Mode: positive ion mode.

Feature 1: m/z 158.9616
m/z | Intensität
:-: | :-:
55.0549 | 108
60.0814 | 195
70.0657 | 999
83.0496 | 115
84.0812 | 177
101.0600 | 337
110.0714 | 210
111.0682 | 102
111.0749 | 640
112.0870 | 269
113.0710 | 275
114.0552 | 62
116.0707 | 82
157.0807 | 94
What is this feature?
Reads as inorganic or metal-containing ion. A better scan would help confirm this. Estimated probability 0.78. Retention 0.2 min.

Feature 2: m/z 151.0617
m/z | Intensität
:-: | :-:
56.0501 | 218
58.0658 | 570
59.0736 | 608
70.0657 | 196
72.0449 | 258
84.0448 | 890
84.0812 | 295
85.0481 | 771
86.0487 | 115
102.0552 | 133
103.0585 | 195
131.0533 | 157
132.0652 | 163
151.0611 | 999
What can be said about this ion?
Tentative composition C6H7N4O+. A better scan would help confirm this. Some main peaks are unassigned, so the spectrum may be mixed. Retention 0.2 min.

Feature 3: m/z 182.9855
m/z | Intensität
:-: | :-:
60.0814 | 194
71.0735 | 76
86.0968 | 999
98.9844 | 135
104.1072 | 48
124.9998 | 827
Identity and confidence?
Probably not a sample metabolite as such: iron adduct ion, FeC5H7N2O2+. A better scan would help confirm this. Estimated probability 0.91. Retention 0.2 min.

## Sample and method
Source: Mus musculus
Instrument: Q Exactive Plus
This injection: treatment: benznidazole; time: 10 days of treatment; health: acute Chagas disease (T. cruzi infected); intestine segment position: A; material: large intestine tissue
Title: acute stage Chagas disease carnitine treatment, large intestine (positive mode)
